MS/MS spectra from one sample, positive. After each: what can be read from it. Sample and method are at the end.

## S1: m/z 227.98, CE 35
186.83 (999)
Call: Reads as inorganic or metal-containing ion. tR 5.1 min.

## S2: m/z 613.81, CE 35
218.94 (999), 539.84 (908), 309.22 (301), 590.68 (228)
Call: Reads as inorganic or metal-containing ion. tR 5.2 min.

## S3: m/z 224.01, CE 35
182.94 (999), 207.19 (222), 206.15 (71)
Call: Reads as inorganic or metal-containing ion. This scan alone may not settle the call. tR 5.2 min.

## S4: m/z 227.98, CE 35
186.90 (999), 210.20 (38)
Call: Reads as inorganic or metal-containing ion. tR 5.6 min.

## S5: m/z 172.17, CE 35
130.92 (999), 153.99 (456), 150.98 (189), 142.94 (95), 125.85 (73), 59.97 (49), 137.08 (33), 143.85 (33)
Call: Best ion formula, uncertain: C10H22NO+. tR 5.6 min.

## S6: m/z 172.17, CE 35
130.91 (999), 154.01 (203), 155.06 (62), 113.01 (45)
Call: Best ion formula, uncertain: C10H22NO+. tR 5.6 min.

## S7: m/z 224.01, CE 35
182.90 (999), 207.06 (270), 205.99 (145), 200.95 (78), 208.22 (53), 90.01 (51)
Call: Reads as inorganic or metal-containing ion. This scan alone may not settle the call. The spectrum may be mixed. tR 5.7 min.

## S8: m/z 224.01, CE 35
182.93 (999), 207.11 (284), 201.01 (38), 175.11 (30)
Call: Reads as inorganic or metal-containing ion. This scan alone may not settle the call. tR 5.8 min.

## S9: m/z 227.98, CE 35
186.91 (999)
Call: Reads as inorganic or metal-containing ion. tR 5.9 min.

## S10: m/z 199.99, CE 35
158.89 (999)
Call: Reads as inorganic or metal-containing ion. tR 6.0 min.

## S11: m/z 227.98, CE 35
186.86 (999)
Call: Reads as inorganic or metal-containing ion. The spectrum may be mixed. tR 6.0 min.

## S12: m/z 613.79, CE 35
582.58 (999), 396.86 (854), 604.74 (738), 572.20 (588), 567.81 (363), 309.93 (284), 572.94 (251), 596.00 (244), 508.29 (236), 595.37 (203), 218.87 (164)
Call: Reads as inorganic or metal-containing ion. tR 6.0 min.

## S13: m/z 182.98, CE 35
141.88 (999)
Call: Reads as inorganic or metal-containing ion. This scan alone may not settle the call. tR 6.2 min.

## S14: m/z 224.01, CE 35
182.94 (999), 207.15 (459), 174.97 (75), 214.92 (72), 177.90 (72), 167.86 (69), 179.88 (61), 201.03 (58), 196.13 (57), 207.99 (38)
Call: Reads as inorganic or metal-containing ion. tR 6.2 min.

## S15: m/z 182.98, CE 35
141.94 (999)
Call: Reads as inorganic or metal-containing ion. This scan alone may not settle the call. tR 6.3 min.

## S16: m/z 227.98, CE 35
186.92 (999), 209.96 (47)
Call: Reads as inorganic or metal-containing ion. tR 6.3 min.

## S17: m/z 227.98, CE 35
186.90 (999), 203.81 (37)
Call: Reads as inorganic or metal-containing ion. tR 6.4 min.

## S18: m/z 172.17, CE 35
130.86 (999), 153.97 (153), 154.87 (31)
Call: Best ion formula, uncertain: C10H22NO+. The spectrum may be mixed. tR 6.4 min.

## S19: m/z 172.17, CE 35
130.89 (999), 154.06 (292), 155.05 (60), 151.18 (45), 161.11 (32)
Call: Best ion formula, uncertain: C10H22NO+. tR 6.5 min.

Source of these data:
Instrument: LTQ-FT (Thermo Fisher Scientific)
This injection: blank or medium control
Study: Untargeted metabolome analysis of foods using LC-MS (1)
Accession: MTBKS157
